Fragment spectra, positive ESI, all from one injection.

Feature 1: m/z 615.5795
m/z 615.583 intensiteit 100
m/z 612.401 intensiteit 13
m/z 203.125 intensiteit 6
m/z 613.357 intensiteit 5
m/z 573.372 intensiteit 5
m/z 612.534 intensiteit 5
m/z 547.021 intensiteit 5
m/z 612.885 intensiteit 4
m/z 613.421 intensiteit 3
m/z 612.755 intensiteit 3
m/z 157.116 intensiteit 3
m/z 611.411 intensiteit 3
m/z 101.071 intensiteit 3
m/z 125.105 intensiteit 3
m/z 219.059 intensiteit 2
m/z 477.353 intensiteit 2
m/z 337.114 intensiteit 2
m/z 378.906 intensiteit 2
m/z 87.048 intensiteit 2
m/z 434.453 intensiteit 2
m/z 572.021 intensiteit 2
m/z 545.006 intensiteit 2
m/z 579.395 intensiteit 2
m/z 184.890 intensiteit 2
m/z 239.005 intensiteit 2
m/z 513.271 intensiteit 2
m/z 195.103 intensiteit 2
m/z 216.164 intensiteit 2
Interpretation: Ion formula probably C38H76N2NaO2+. Another ion of the same compound would help confirm this. Observed at 10.8 min.

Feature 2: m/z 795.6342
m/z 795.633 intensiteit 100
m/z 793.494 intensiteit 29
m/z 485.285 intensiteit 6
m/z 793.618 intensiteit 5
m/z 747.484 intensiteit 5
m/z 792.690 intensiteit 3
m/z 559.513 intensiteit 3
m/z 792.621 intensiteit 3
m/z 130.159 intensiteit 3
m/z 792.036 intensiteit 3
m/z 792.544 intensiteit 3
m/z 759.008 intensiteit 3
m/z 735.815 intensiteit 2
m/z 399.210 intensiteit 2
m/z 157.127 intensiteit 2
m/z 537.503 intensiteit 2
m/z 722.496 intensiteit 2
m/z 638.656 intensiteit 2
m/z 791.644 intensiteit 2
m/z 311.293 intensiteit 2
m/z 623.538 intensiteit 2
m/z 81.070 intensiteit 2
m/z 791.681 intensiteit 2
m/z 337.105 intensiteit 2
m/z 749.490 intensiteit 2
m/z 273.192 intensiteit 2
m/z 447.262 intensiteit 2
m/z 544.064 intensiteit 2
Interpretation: Small ions: 130.159 C8H20N+, 81.070 C6H9+. No confident formula. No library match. Observed at 10.6 min.

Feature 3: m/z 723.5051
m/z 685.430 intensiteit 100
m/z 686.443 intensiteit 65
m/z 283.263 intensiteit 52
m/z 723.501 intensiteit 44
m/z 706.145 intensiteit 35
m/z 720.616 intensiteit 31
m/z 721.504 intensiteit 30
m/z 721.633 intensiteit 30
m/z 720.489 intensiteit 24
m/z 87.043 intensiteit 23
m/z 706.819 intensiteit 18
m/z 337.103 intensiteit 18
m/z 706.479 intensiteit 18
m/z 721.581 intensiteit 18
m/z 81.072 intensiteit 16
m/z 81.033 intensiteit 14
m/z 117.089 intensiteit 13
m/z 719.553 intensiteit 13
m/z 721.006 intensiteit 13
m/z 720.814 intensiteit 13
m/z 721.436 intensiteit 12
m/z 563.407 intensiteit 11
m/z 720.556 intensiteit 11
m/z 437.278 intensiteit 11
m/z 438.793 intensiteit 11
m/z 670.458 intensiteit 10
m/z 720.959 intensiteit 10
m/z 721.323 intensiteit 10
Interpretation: Precursor loses NH3 to 706.479. Small ions: 87.043 C4H7O2+. No confident formula. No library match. Observed at 10.7 min.

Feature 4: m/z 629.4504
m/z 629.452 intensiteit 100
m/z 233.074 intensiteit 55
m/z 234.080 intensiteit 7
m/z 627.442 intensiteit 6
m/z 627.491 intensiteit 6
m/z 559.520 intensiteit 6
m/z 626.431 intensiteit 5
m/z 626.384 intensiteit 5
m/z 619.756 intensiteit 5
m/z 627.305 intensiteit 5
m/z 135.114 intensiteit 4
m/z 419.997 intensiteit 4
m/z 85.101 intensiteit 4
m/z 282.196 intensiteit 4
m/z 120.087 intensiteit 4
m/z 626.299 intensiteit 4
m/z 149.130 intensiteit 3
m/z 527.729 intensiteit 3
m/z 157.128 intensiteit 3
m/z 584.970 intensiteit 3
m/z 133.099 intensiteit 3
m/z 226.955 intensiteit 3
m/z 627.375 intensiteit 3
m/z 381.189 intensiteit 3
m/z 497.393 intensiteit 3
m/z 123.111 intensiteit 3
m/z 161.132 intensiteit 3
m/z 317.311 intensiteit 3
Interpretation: Ion formula probably C37H61N2O6+. This scan alone may not settle the call. Observed at 10.8 min.

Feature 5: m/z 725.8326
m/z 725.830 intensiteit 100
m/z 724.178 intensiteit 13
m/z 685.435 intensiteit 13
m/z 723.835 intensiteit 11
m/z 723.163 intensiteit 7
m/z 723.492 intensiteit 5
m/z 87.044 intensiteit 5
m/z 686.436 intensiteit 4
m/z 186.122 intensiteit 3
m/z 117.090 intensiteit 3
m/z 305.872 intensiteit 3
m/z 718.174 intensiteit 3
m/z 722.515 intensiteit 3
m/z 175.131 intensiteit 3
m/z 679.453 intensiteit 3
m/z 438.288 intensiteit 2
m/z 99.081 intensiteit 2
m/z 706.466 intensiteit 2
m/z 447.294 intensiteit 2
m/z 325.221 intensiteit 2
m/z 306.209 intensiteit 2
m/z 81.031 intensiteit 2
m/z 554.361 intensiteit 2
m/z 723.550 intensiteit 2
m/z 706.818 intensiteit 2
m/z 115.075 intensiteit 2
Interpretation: Small ions: 115.075 C6H11O2+, 99.081 C6H11O+, 87.044 C4H7O2+. No confident formula. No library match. Observed at 10.8 min.

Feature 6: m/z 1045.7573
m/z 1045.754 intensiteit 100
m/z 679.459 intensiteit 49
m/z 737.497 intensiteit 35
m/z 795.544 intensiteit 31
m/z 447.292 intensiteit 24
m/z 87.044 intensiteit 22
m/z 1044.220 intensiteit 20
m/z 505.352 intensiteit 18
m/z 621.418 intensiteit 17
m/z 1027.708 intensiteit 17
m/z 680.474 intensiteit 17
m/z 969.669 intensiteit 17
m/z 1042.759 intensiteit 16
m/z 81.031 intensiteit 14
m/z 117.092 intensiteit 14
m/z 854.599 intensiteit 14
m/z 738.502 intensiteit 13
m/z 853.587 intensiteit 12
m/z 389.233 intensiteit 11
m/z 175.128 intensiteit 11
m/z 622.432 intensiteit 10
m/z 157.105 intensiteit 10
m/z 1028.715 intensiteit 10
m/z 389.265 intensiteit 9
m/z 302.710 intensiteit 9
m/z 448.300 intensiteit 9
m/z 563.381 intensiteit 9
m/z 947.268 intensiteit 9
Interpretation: Small ions: 117.092 C6H13O2+, 87.044 C4H7O2+. No confident formula. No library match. Observed at 10.6 min.

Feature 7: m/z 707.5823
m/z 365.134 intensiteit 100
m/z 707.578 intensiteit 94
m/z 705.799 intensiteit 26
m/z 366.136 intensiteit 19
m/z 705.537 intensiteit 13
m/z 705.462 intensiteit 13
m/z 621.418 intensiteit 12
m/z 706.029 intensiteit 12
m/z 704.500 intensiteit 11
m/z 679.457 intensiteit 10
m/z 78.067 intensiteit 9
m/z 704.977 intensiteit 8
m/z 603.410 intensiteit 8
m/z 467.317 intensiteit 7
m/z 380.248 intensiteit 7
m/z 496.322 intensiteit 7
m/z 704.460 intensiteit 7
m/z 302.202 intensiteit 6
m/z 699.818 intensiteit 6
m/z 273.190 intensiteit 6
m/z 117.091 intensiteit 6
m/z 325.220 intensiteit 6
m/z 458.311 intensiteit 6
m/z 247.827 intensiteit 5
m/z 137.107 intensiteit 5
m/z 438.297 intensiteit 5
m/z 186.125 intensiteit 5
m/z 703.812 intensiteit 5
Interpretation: Small ions: 137.107 C8H13N2+, 117.091 C6H13O2+. No confident formula. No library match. Observed at 10.8 min.

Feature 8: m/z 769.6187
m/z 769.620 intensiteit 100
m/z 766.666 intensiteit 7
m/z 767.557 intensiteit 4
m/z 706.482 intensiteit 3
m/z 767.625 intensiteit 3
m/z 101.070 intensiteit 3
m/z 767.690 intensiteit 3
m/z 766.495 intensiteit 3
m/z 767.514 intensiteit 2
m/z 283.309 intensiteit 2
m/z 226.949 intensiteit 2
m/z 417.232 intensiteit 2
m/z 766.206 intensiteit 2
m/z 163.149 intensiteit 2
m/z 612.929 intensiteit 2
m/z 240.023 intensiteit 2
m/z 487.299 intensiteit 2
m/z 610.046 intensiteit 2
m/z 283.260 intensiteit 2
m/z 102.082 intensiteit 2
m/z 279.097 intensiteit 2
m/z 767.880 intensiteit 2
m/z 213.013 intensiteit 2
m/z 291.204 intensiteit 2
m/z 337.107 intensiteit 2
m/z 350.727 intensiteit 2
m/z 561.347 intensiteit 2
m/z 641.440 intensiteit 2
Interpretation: Small ions: 163.149 C12H19+, 101.070 C4H9N2O+. No confident formula. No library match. Observed at 10.6 min.

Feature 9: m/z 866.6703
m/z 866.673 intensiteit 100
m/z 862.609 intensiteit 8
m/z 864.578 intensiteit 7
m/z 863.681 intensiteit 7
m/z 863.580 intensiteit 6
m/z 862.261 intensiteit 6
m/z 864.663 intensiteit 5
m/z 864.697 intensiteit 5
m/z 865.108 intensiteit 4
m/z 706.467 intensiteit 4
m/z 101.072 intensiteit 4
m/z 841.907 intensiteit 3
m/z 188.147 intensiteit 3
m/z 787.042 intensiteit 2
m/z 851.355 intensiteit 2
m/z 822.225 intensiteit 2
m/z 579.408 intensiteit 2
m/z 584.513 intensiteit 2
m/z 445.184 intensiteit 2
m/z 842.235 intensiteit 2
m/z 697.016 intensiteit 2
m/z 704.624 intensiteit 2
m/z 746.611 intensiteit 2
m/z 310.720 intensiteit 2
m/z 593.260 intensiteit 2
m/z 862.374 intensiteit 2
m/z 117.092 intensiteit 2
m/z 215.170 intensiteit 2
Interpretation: Ion formula probably C48H93NNaO10+. Another ion of the same compound would help confirm this. Observed at 10.6 min.

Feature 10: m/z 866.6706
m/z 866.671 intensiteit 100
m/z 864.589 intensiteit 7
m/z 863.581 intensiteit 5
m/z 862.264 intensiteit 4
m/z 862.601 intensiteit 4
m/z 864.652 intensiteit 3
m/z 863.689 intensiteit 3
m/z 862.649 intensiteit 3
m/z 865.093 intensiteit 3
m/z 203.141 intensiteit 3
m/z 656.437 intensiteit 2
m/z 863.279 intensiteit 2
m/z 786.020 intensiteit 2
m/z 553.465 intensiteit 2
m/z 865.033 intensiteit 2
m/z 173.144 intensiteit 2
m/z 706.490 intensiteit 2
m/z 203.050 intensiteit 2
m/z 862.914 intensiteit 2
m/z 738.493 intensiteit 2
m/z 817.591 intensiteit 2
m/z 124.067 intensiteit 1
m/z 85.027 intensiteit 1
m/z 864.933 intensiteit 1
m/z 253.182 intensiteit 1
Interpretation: Ion formula probably C48H93NNaO10+. Another ion of the same compound would help confirm this. Observed at 10.6 min.

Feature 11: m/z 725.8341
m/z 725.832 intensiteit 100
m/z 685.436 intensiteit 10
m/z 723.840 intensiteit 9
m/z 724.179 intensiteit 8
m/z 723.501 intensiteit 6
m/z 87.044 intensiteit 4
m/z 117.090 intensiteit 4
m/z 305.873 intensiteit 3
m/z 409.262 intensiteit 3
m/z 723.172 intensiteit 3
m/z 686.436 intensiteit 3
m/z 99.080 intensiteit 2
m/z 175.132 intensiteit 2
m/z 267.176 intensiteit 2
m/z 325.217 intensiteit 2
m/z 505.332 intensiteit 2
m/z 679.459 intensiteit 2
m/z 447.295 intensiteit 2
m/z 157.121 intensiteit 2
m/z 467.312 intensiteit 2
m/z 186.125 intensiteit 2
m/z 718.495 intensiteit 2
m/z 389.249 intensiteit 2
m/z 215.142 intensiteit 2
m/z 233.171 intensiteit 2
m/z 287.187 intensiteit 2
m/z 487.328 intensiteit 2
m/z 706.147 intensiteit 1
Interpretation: Small ions: 99.080 C6H11O+, 87.044 C4H7O2+. No confident formula. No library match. Observed at 10.8 min.

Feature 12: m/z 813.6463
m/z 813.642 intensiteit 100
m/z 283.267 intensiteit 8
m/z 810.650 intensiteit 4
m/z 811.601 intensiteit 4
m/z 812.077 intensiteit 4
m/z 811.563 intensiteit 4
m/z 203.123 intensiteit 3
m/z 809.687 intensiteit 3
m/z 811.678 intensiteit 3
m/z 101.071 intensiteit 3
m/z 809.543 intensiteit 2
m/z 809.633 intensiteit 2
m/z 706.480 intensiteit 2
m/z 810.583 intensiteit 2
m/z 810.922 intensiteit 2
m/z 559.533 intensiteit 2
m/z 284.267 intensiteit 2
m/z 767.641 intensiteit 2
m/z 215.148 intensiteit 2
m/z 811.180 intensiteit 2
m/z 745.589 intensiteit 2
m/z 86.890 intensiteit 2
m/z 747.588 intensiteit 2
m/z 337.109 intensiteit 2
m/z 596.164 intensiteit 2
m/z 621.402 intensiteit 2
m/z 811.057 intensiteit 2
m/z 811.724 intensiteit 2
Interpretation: Precursor loses CH2O2 to 767.641. Small ions: 101.071 C4H9N2O+. No confident formula. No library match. Observed at 10.6 min.

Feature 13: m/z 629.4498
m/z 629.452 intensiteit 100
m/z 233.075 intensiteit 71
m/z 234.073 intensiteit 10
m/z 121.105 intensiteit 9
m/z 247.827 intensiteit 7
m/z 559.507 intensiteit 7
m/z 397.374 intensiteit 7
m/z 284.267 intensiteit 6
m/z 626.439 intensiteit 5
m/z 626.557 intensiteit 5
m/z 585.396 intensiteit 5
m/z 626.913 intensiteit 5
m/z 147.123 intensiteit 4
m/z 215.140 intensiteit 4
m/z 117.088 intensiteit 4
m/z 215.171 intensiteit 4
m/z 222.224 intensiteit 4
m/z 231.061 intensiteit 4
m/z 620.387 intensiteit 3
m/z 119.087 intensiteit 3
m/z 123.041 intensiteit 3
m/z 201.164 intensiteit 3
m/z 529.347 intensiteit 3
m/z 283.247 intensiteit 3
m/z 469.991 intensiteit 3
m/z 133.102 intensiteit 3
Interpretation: Ion formula probably C37H61N2O6+. This scan alone may not settle the call. Observed at 10.8 min.

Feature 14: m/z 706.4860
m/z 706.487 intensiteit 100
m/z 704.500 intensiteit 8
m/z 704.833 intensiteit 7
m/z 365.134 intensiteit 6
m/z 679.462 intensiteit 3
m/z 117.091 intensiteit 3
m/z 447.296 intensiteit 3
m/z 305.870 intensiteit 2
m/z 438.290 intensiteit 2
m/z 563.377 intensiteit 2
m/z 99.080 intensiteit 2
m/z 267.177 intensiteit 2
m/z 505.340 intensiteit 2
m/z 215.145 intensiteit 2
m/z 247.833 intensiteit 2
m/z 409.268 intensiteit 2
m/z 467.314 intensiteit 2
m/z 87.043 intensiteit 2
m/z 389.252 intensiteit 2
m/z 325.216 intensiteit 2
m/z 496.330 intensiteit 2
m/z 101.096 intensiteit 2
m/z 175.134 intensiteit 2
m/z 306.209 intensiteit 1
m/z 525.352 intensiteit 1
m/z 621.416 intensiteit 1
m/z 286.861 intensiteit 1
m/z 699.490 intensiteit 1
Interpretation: Small ions: 99.080 C6H11O+, 87.043 C4H7O2+. No confident formula. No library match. Observed at 10.6 min.

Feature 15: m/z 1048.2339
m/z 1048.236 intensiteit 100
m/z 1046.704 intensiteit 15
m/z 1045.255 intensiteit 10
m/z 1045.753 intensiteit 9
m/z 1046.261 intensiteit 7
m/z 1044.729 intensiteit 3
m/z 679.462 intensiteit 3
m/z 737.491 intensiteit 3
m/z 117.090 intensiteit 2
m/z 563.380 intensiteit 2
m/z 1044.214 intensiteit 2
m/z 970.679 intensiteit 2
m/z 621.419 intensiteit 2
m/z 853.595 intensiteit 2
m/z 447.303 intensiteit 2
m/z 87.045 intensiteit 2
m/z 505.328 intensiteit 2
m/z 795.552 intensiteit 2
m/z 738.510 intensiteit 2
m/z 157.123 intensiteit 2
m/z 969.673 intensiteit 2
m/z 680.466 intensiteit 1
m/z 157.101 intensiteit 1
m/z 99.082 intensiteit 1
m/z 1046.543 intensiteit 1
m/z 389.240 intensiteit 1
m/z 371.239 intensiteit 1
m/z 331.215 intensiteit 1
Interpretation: Small ions: 157.101 C12H13+, 87.045 C4H7O2+. No confident formula. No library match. Observed at 10.6 min.

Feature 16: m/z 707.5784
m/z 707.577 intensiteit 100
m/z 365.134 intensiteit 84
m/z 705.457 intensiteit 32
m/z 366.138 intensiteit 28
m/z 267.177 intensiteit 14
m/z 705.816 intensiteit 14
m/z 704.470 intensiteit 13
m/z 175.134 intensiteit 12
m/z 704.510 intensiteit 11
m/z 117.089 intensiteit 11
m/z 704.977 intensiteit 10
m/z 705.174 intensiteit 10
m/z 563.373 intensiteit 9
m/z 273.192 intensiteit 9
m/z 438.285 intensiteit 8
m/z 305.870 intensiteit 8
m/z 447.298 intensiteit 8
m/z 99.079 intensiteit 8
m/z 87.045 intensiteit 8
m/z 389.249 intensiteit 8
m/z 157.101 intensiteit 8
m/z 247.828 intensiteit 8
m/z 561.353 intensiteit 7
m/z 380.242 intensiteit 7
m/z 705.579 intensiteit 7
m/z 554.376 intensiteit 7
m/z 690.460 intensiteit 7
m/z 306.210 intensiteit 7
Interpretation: Small ions: 157.101 C12H13+, 87.045 C4H7O2+. No confident formula. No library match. Observed at 10.8 min.

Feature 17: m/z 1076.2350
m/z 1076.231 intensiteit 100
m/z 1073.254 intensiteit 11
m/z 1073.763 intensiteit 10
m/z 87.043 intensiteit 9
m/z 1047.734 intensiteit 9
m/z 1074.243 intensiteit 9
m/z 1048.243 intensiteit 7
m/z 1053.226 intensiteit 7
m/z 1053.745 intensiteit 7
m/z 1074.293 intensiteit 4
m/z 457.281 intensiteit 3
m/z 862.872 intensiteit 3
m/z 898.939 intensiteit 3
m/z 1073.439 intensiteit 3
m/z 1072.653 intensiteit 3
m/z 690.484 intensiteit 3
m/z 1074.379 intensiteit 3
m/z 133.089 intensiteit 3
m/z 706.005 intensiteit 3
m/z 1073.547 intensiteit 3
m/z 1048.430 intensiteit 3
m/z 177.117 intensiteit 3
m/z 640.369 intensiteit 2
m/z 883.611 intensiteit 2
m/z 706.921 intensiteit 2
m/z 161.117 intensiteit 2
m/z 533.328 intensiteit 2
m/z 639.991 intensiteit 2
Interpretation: Precursor loses CO to 1048.243. Small ions: 161.117 C8H17O3+. No confident formula. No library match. Observed at 10.7 min.

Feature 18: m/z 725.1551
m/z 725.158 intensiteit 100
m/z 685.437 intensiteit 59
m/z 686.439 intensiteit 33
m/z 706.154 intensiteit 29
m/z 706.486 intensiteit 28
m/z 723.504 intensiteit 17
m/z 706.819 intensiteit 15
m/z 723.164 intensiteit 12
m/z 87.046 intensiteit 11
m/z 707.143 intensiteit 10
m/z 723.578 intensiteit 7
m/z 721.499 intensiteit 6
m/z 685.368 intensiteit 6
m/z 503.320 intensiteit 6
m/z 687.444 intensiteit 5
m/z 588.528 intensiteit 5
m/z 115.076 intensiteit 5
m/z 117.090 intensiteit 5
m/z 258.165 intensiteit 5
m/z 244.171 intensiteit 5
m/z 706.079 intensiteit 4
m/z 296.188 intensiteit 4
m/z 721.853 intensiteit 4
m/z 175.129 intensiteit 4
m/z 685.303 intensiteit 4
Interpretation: Precursor loses H2O to 707.143. Small ions: 115.076 C6H11O2+. No confident formula. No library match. Observed at 10.7 min.

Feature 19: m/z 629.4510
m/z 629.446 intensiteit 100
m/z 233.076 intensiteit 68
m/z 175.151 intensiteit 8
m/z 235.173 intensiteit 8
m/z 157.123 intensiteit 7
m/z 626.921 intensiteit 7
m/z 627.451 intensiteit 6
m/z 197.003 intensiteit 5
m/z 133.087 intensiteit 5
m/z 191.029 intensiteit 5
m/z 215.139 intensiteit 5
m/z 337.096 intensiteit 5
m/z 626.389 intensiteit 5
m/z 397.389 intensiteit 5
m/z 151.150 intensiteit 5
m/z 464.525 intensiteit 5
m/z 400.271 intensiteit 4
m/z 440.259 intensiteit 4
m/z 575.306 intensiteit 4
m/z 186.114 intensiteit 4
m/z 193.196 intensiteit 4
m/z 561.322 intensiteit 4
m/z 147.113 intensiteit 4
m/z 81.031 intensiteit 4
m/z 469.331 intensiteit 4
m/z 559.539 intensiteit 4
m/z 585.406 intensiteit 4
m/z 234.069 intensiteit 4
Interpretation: Small ions: 157.123 C9H17O2+, 147.113 C6H15N2O2+, 133.087 C6H13O3+. No confident formula. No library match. Observed at 10.8 min.

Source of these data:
Organism: Homo sapiens
Instrument: maXis
Preparation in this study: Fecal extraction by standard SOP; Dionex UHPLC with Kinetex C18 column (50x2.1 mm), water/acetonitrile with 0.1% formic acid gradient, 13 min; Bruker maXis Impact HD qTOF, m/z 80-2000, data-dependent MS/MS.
Sample metadata: material: feces
Project: Danone fermentation study
Keywords: fecal, fermentation, fermented foods
MassIVE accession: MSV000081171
